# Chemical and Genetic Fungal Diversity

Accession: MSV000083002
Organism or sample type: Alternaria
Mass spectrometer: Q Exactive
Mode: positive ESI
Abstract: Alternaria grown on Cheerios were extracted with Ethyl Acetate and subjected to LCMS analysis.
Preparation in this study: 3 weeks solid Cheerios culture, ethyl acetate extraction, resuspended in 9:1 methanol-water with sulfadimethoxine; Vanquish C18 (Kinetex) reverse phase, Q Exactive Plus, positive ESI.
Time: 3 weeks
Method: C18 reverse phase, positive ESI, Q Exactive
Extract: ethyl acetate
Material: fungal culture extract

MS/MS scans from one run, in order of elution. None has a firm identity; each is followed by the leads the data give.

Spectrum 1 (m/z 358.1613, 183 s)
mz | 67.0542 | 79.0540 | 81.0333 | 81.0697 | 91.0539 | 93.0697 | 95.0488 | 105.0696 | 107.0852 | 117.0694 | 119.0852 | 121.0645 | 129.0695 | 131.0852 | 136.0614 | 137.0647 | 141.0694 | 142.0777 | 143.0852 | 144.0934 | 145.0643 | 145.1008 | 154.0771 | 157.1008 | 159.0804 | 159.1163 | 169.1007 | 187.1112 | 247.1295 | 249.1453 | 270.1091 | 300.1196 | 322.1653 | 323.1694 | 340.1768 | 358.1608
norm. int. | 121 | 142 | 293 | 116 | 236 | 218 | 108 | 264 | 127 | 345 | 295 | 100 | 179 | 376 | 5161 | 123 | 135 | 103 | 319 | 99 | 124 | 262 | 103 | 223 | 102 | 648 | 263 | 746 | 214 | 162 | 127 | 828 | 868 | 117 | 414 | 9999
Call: Tentative composition C18H25NNaO5+. This scan alone may not settle the call.

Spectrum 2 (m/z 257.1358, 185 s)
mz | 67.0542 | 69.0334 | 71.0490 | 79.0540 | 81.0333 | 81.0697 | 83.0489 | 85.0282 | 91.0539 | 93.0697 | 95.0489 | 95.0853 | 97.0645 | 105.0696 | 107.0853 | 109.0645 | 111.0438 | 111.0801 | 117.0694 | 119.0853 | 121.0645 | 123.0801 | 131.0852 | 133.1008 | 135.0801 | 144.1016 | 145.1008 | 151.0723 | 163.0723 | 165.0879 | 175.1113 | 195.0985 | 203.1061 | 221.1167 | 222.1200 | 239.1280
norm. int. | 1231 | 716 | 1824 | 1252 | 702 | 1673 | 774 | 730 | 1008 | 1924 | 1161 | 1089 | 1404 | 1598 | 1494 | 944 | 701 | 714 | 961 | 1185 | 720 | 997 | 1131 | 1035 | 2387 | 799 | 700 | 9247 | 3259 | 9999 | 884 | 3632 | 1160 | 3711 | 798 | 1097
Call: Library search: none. No confident formula. By mass alone: 145.1008 C11H13+, 133.1008 C10H13+, 131.0852 C10H11+, 119.0853 C9H11+, 117.0694 C9H9+, 107.0853 C8H11+, 105.0696 C8H9+, 95.0853 C7H11+, 93.0697 C7H9+, 91.0539 C7H7+, 81.0697 C6H9+, 79.0540 C6H7+, 71.0490 C4H7O+, 67.0542 C5H7+.

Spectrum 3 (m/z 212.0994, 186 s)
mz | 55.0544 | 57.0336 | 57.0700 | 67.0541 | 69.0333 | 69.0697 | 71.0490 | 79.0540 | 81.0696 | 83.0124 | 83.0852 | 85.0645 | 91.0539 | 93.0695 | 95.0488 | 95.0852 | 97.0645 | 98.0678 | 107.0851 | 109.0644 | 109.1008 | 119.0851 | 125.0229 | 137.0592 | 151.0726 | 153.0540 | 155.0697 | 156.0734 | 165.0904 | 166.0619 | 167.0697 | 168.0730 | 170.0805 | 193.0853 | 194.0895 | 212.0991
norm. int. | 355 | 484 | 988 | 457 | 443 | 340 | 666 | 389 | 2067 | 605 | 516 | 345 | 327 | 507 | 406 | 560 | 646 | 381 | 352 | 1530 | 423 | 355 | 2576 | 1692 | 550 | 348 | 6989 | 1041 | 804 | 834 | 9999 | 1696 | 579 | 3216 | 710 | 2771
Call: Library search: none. No confident formula. By mass alone: 71.0490 C4H7O+, 57.0700 C4H9+.

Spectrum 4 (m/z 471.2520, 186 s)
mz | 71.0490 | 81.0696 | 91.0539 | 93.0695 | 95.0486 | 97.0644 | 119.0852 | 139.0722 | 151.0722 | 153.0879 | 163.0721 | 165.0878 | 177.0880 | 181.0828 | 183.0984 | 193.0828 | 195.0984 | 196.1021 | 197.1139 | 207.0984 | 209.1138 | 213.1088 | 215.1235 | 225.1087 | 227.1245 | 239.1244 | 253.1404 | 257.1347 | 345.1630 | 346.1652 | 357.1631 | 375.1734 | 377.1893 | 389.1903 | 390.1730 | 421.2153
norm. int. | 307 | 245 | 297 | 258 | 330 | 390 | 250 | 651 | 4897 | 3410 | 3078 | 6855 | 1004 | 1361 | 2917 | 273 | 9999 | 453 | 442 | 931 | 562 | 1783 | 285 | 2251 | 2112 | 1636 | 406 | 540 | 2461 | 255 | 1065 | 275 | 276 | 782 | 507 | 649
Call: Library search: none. No confident formula.

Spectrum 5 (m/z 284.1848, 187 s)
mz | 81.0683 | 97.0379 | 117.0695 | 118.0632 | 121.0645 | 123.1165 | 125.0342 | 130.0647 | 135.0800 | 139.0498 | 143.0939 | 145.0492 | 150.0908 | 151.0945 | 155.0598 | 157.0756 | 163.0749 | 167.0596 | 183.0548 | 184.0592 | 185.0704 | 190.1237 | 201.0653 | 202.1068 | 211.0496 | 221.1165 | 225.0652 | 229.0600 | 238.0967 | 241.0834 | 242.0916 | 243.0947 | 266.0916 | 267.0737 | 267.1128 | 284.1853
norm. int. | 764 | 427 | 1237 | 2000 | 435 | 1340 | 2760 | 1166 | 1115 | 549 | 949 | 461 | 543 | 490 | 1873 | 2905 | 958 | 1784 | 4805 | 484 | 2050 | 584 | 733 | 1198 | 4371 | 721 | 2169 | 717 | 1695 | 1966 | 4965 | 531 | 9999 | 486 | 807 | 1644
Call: Ion formula C15H26NO4+; adduct and structure open. This scan alone may not settle the call. Some main peaks are unassigned, so the spectrum may be mixed.

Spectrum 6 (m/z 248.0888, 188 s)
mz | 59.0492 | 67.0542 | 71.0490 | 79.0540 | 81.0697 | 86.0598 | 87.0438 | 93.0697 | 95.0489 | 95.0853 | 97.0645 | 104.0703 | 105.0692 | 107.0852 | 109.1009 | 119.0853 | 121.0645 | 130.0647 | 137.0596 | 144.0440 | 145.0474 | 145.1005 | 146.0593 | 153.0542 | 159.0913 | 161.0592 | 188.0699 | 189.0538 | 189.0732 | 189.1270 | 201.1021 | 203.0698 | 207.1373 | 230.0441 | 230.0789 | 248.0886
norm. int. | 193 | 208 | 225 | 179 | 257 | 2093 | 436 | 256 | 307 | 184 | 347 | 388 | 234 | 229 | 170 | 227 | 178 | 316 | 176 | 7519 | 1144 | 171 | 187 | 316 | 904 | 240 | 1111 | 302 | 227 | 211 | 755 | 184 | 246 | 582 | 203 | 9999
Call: C11H15NNaO4+; most likely C11H15NO4 as [M+Na]+. No structure assigned. This scan alone may not settle the call. Estimated probability 0.72.
Peak assignments: 248.0886 C11H15NNaO4+ (precursor); 189.0538 C11H9O3+ loss of H6NNaO; 188.0699 C11H10NO2+ loss of H5NaO2; 153.0542 C8H9O3+ loss of C3H6NNaO; 144.0440 C9H6NO+; 130.0647 C9H8N+; 104.0703 C4H10NO2+; 97.0645 C6H9O+; 95.0489 C6H7O+; 87.0438 C4H7O2+; 86.0598 C4H8NO+

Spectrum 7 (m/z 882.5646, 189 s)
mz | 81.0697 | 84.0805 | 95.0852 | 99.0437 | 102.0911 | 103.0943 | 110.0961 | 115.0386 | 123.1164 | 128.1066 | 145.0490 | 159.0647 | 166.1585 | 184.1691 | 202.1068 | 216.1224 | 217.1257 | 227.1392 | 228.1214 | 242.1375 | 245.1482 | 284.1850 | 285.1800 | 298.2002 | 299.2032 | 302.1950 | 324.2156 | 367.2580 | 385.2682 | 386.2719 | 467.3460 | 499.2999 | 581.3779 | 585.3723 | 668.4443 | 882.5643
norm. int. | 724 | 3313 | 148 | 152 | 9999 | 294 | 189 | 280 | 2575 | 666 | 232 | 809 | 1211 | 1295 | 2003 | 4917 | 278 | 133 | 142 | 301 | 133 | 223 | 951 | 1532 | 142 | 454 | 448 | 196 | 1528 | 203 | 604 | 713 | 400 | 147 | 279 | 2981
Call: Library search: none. No confident formula. By mass alone: 166.1585 C11H20N+, 128.1066 C7H14NO+, 123.1164 C9H15+, 102.0911 C5H12NO+, 84.0805 C5H10N+, 81.0697 C6H9+.

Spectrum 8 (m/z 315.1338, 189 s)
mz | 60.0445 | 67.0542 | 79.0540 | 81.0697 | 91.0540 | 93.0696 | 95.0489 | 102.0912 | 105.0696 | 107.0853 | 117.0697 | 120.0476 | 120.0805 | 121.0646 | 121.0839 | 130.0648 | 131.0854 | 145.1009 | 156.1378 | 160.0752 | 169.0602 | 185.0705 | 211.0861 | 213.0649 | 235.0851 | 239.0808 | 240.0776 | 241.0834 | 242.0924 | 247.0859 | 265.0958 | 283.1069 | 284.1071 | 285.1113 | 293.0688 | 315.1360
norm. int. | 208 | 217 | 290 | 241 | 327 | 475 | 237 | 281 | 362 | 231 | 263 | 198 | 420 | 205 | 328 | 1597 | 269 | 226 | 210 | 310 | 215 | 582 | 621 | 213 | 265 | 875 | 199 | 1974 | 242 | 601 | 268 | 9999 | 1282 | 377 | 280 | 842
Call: Tentative composition C17H19N2O4+. Estimated probability 0.72.
Peak assignments: 315.1360 C17H19N2O4+ (precursor); 283.1069 C16H15N2O3+ loss of CH4O; 247.0859 C16H11N2O+ loss of CH8O3; 239.0808 C14H11N2O2+ loss of C3H8O2; 211.0861 C13H11N2O+; 185.0705 C11H9N2O+; 130.0648 C9H8N+; 120.0805 C8H10N+; 93.0696 C7H9+

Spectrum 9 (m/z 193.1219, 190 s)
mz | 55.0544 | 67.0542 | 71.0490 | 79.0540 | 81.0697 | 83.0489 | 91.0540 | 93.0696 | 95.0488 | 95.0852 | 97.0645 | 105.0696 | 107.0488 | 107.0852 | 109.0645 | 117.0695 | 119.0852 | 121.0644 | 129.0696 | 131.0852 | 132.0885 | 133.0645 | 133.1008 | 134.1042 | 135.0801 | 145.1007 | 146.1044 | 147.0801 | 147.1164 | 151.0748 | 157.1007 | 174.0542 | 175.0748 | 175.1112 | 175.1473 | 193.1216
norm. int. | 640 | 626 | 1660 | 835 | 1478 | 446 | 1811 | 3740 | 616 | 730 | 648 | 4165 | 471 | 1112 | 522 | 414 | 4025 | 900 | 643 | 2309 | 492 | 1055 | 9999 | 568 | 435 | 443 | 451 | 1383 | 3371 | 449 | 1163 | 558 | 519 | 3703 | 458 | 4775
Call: Likely Jasmonic acid, CCC=CCC1C(=O)CCC1CC(=O)O or a close isomer (C12H18O3, [M+H-H2O]+). Estimated probability 0.79.
Peak assignments: 193.1216 C12H17O2+ (precursor); 175.1112 C12H15O+ loss of H2O; 157.1007 C12H13+ loss of 2 H2O; 151.0748 C9H11O2+ loss of C3H6; 147.1164 C11H15+ loss of CH2O2; 147.0801 C10H11O+ loss of C2H6O; 145.1007 C11H13+ loss of CH4O2; 135.0801 C9H11O+ loss of C3H6O; 133.1008 C10H13+ loss of C2H4O2; 133.0645 C9H9O+ loss of C3H8O; 131.0852 C10H11+ loss of C2H6O2; 129.0696 C10H9+ loss of C2H8O2; 121.0644 C8H9O+ loss of C4H8O; 119.0852 C9H11+ loss of C3H6O2; 117.0695 C9H9+ loss of C3H8O2; 109.0645 C7H9O+ loss of C5H8O; 107.0852 C8H11+ loss of C4H6O2; 107.0488 C7H7O+ loss of C5H10O; 105.0696 C8H9+ loss of C4H8O2; 97.0645 C6H9O+ loss of C6H8O; 95.0852 C7H11+ loss of C5H6O2; 95.0488 C6H7O+ loss of C6H10O; 93.0696 C7H9+; 91.0540 C7H7+; 83.0489 C5H7O+; 81.0697 C6H9+; 79.0540 C6H7+; 71.0490 C4H7O+; 67.0542 C5H7+; 55.0544 C4H7+
Ranked candidates for C12H18O3 [M+H-H2O]+: Jasmonic acid, CCC=CCC1C(=O)CCC1CC(=O)O 28%; other 72%

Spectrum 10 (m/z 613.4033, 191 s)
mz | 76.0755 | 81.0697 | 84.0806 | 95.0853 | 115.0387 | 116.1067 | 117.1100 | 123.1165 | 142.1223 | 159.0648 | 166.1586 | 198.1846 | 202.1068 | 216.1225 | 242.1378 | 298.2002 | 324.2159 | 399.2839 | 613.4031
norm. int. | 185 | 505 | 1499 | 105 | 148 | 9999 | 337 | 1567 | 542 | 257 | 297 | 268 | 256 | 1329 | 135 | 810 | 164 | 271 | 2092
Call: Tentative composition C32H57N2O9+. Estimated probability 0.78.
Peak assignments: 613.4031 C32H57N2O9+ (precursor); 298.2002 C16H28NO4+; 216.1225 C10H18NO4+; 142.1223 C8H16NO+; 123.1165 C9H15+; 116.1067 C6H14NO+; 84.0806 C5H10N+; 81.0697 C6H9+

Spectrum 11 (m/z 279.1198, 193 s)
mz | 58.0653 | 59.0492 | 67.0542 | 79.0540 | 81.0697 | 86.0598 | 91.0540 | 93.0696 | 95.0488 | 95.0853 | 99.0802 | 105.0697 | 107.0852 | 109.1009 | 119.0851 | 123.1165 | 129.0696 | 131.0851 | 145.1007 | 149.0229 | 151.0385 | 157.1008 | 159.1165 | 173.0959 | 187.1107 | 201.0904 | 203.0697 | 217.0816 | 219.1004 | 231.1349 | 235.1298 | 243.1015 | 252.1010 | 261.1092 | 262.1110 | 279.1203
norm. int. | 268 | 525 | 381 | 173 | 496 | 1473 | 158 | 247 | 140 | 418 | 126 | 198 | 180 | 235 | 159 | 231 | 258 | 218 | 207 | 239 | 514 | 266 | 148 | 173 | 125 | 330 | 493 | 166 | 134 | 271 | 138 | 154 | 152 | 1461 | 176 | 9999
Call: Ion formula C13H20NaO5+; adduct and structure open. Another ion of the same compound would help confirm this. Estimated probability 0.95.
Peak assignments: 279.1203 C13H20NaO5+ (precursor); 261.1092 C13H18NaO4+ loss of H2O; 235.1298 C12H20NaO3+ loss of CO2; 219.1004 C13H15O3+ loss of H5NaO2; 201.0904 C13H13O2+ loss of H7NaO3; 187.1107 C13H15O+ loss of H5NaO4; 173.0959 C12H13O+; 159.1165 C12H15+; 157.1008 C12H13+; 151.0385 C8H7O3+; 149.0229 C8H5O3+; 145.1007 C11H13+; 131.0851 C10H11+; 129.0696 C10H9+; 123.1165 C9H15+; 119.0851 C9H11+; 109.1009 C8H13+; 107.0852 C8H11+; 105.0697 C8H9+; 99.0802 C6H11O+; 95.0853 C7H11+; 95.0488 C6H7O+; 93.0696 C7H9+; 91.0540 C7H7+; 81.0697 C6H9+; 79.0540 C6H7+; 67.0542 C5H7+; 59.0492 C3H7O+

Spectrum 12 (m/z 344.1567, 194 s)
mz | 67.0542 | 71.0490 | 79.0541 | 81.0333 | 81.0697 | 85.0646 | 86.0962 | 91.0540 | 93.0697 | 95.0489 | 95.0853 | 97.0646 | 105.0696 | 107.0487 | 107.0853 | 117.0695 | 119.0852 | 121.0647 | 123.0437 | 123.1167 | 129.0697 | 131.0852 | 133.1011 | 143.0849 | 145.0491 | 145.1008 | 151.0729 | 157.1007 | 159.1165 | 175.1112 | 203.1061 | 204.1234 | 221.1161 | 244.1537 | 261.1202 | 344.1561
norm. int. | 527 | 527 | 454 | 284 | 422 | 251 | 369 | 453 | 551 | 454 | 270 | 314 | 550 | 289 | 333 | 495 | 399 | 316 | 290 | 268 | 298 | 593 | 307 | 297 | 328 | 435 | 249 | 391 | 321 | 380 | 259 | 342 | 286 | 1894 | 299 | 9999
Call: Tentative composition C16H23N3NaO4+. This scan alone may not settle the call. Estimated probability 0.84.
Peak assignments: 344.1561 C16H23N3NaO4+ (precursor); 261.1202 C12H18N2NaO3+ loss of C4H5NO; 244.1537 C12H22NO4+; 221.1161 C13H17O3+; 204.1234 C9H18NO4+; 203.1061 C13H15O2+; 175.1112 C12H15O+; 159.1165 C12H15+; 157.1007 C12H13+; 151.0729 C7H12NaO2+; 145.1008 C11H13+; 145.0491 C6H9O4+; 143.0849 C11H11+; 133.1011 C10H13+; 131.0852 C10H11+; 129.0697 C10H9+; 123.1167 C9H15+; 123.0437 C7H7O2+; 121.0647 C8H9O+; 119.0852 C9H11+; 117.0695 C9H9+; 107.0853 C8H11+; 107.0487 C7H7O+; 105.0696 C8H9+; 97.0646 C6H9O+; 95.0853 C7H11+; 95.0489 C6H7O+; 93.0697 C7H9+; 91.0540 C7H7+; 86.0962 C5H12N+; 85.0646 C5H9O+; 81.0697 C6H9+; 81.0333 C5H5O+; 79.0541 C6H7+; 71.0490 C4H7O+; 67.0542 C5H7+

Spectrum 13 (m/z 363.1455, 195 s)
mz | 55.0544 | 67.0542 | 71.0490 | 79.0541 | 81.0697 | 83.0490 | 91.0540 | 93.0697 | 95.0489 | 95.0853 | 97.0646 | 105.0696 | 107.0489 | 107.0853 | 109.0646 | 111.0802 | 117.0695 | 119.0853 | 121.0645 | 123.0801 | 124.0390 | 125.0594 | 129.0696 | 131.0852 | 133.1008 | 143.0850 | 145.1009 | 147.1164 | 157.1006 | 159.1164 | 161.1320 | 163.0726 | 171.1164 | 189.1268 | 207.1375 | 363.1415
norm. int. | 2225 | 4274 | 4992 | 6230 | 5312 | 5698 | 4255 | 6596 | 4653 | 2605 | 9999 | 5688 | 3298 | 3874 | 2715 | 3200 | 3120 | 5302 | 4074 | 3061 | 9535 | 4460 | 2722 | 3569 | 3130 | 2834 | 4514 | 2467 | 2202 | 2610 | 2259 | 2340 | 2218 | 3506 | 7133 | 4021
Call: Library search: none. Ranked ion formulas (unconfirmed): C19H24ClN2O3+ (100% of fragment height). By mass alone: 171.1164 C13H15+, 161.1320 C12H17+, 159.1164 C12H15+, 157.1006 C12H13+, 147.1164 C11H15+, 145.1009 C11H13+, 143.0850 C11H11+, 133.1008 C10H13+, 131.0852 C10H11+, 129.0696 C10H9+, 125.0594 C7H9O2+, 124.0390 C6H6NO2+, 123.0801 C8H11O+, 121.0645 C8H9O+, 119.0853 C9H11+, 117.0695 C9H9+, 111.0802 C7H11O+, 109.0646 C7H9O+, 107.0853 C8H11+, 107.0489 C7H7O+, 105.0696 C8H9+, 97.0646 C6H9O+, 95.0853 C7H11+, 95.0489 C6H7O+, 93.0697 C7H9+, 91.0540 C7H7+, 83.0490 C5H7O+, 81.0697 C6H9+, 79.0541 C6H7+, 71.0490 C4H7O+, 67.0542 C5H7+, 55.0544 C4H7+.

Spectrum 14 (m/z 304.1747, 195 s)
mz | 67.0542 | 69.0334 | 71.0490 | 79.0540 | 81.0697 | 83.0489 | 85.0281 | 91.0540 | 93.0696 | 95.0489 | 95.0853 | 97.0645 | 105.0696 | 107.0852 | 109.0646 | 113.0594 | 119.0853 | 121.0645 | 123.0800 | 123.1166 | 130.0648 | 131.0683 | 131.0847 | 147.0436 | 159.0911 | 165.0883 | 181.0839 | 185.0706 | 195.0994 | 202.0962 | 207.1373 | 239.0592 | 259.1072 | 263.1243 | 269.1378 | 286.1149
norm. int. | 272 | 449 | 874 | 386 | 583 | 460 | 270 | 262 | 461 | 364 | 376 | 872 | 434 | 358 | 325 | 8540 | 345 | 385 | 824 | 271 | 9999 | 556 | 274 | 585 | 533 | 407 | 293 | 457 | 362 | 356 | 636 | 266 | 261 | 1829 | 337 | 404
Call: Ion formula C14H26NO6+; adduct and structure open. This scan alone may not settle the call. Estimated probability 0.92.
Peak assignments: 207.1373 C13H19O2+ loss of CH7NO4; 147.0436 C9H7O2+; 123.0800 C8H11O+; 113.0594 C6H9O2+; 105.0696 C8H9+; 97.0645 C6H9O+; 93.0696 C7H9+; 83.0489 C5H7O+; 81.0697 C6H9+; 71.0490 C4H7O+; 69.0334 C4H5O+

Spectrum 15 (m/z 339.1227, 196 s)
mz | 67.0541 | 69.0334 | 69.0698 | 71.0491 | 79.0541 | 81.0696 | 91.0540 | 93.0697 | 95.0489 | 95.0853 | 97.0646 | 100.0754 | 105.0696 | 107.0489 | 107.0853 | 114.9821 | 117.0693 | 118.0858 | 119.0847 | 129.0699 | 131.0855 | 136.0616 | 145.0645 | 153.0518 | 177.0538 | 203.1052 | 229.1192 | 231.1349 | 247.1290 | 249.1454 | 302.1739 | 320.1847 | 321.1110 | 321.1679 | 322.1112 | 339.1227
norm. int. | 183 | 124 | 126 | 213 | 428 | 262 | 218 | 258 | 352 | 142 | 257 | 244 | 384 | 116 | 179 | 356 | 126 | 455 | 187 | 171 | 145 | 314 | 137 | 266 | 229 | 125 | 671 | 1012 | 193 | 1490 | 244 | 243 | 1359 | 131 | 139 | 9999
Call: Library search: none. Ranked ion formulas (unconfirmed): C13H19N6O3S+ (88% of fragment height). By mass alone: 136.0616 C5H6N5+, 131.0855 C10H11+, 129.0699 C10H9+, 119.0847 C9H11+, 118.0858 C5H12NO2+, 117.0693 C9H9+, 107.0853 C8H11+, 107.0489 C7H7O+, 105.0696 C8H9+, 100.0754 C5H10NO+, 97.0646 C6H9O+, 95.0853 C7H11+, 95.0489 C6H7O+, 93.0697 C7H9+, 91.0540 C7H7+, 81.0696 C6H9+, 79.0541 C6H7+, 71.0491 C4H7O+, 69.0698 C5H9+, 69.0334 C4H5O+, 67.0541 C5H7+.
